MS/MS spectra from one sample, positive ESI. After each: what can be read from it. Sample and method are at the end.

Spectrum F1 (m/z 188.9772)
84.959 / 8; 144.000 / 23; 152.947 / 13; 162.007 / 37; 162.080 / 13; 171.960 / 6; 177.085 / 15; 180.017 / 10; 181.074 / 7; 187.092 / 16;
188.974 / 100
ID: Reads as inorganic or metal-containing ion. A better scan would help confirm this. RT = 88 s

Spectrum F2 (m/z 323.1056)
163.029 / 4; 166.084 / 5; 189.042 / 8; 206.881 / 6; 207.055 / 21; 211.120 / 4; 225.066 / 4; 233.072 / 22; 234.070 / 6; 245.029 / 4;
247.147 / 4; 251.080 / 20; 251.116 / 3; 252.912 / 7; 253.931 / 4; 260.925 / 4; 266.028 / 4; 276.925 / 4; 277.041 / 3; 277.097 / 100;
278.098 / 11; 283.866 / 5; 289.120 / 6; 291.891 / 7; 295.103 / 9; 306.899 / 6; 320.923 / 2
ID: Tentative composition C18H15N2O4+. A better scan would help confirm this. RT = 89 s.
Fragment ions: 277.097 C17H13N2O2+ loss of CH2O2; 251.080 C15H11N2O2+ loss of C3H4O2; 233.072 C15H9N2O+ loss of C3H6O3; 207.055 C13H7N2O+

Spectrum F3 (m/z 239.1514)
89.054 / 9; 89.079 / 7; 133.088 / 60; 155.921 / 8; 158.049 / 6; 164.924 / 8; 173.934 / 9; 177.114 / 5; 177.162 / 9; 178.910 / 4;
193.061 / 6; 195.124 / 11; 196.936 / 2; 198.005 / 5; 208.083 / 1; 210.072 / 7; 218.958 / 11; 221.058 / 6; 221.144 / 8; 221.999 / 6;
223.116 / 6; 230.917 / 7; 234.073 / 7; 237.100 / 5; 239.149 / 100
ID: Ion formula C10H23O6+; adduct and structure open. A better scan would help confirm this. RT = 90 s

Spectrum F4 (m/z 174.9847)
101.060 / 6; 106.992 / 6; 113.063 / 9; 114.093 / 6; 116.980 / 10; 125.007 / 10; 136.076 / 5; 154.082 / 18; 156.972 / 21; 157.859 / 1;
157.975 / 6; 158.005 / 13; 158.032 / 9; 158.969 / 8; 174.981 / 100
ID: Reads as inorganic or metal-containing ion. A better scan would help confirm this. RT = 85 s

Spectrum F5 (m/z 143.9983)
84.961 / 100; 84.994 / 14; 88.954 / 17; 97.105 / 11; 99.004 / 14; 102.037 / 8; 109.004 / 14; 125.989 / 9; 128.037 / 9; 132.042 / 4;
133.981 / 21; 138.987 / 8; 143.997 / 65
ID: Reads as inorganic or metal-containing ion. A better scan would help confirm this. RT = 85 s

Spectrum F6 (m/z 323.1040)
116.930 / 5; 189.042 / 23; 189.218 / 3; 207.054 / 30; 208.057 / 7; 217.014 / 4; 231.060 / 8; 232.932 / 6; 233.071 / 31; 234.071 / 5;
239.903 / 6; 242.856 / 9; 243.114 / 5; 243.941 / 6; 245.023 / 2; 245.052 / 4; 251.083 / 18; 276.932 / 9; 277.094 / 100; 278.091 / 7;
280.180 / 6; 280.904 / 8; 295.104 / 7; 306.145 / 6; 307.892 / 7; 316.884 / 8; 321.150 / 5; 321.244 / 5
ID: Tentative composition C18H15N2O4+. A better scan would help confirm this. RT = 86 s.
Fragment ions: 277.094 C17H13N2O2+ loss of CH2O2; 251.083 C15H11N2O2+ loss of C3H4O2; 233.071 C15H9N2O+ loss of C3H6O3; 207.054 C13H7N2O+
Structure candidates for C18H14N2O4 [M+H]+, most likely first: CC(C(=O)O)N1C(=O)c2ccccc2N2C(=O)c3ccccc3C21 (in silico) (12%); something else (88%)

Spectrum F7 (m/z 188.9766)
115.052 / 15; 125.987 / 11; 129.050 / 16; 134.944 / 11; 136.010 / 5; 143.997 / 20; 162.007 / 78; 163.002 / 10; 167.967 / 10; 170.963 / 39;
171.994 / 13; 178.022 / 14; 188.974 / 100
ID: Reads as inorganic or metal-containing ion. A better scan would help confirm this. RT = 93 s

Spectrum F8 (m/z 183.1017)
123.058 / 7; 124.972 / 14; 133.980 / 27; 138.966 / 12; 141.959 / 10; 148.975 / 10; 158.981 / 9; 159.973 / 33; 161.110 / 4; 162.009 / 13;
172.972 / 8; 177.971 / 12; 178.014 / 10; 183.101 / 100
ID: Reads as inorganic or metal-containing ion. A better scan would help confirm this. RT = 91 s

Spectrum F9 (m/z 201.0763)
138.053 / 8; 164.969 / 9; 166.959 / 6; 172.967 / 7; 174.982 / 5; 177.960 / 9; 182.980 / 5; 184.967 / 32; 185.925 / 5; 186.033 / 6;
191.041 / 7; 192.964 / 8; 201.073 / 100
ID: Reads as inorganic or metal-containing ion. A better scan would help confirm this. RT = 86 s

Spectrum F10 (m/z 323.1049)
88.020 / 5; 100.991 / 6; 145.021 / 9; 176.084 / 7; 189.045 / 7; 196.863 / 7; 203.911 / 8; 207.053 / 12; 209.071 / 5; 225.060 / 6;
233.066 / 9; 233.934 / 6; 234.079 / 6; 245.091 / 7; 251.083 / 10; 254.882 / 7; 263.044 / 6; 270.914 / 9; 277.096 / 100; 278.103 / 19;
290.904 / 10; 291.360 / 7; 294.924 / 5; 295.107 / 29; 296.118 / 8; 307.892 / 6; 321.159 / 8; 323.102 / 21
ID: Tentative composition C18H15N2O4+. A better scan would help confirm this. RT = 91 s.
Fragment ions: 323.102 precursor; 295.107 C17H15N2O3+ loss of CO; 277.096 C17H13N2O2+ loss of CH2O2; 251.083 C15H11N2O2+ loss of C3H4O2; 209.071 C13H9N2O+

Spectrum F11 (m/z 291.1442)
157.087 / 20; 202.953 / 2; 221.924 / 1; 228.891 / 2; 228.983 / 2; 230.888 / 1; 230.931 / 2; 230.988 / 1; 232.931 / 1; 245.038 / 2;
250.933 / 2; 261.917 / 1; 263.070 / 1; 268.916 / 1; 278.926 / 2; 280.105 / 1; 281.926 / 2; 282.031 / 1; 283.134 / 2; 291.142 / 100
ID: C11H24NaO7+; most likely C11H24O7 as [M+Na]+. No structure assigned. This ion alone may not settle the call. RT = 92 s.
Fragment ions: 291.142 precursor; 157.087 C8H13O3+

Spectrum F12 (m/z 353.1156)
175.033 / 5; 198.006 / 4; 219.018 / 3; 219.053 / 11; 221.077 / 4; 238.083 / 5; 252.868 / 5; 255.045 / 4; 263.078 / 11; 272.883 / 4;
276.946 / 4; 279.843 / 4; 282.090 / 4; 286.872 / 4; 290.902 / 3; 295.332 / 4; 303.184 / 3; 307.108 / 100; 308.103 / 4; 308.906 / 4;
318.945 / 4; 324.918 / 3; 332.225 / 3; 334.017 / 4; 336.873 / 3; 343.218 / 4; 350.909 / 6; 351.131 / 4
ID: Tentative composition C19H17N2O5+. A better scan would help confirm this. RT = 92 s.
Fragment ions: 307.108 C18H15N2O3+ loss of CH2O2

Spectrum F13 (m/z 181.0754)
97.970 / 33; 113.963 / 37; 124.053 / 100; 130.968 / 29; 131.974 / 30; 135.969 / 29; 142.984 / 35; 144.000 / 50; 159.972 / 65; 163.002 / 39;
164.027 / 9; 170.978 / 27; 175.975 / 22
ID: Reads as inorganic or metal-containing ion. A better scan would help confirm this. RT = 85 s

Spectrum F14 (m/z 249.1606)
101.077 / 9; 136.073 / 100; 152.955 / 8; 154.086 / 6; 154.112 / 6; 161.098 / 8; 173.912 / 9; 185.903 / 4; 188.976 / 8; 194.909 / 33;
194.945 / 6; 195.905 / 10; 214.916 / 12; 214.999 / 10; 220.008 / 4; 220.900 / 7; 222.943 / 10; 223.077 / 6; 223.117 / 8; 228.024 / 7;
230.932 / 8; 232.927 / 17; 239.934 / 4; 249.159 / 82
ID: Tentative composition C12H22N2NaO2+. This ion alone may not settle the call. RT = 88 s.
Fragment ions: 249.159 precursor; 161.098 C11H13O+ loss of CH9N2NaO; 136.073 C6H11NNaO+

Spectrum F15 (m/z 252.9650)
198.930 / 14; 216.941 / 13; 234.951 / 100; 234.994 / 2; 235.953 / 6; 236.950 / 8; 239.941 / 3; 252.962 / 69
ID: Reads as inorganic or metal-containing ion. RT = 94 s

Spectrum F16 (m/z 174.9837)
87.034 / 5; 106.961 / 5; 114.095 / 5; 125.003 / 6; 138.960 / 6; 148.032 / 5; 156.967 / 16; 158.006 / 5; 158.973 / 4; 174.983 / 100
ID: Reads as inorganic or metal-containing ion. A better scan would help confirm this. RT = 86 s

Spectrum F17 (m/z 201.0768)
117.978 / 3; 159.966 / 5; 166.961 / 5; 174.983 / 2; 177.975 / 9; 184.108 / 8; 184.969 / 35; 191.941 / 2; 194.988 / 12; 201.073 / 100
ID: Reads as inorganic or metal-containing ion. A better scan would help confirm this. RT = 89 s

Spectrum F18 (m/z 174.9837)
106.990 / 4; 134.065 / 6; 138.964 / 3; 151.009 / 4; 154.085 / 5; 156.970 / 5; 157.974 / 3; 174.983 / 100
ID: Reads as inorganic or metal-containing ion. A better scan would help confirm this. RT = 95 s

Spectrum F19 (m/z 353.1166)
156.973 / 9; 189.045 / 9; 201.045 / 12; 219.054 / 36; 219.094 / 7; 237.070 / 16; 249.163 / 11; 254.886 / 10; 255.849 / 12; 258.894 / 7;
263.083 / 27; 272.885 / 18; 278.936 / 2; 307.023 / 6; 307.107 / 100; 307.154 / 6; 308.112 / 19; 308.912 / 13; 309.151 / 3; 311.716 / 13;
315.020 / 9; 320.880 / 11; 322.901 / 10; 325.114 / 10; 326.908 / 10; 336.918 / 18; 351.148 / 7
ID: Tentative composition C19H17N2O5+. A better scan would help confirm this. RT = 95 s.
Fragment ions: 307.107 C18H15N2O3+ loss of CH2O2; 263.083 C16H11N2O2+ loss of C3H6O3; 219.094 C15H11N2+

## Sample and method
Organism: Homo sapiens
Instrument: maXis
Material: facial skin swab
Method: C18 reverse phase, ESI positive, maXis
Clinical group: healthy
Extract: ethanol-water 1:1
Title: Shiseido skin samples
Keywords: skin, beauty products
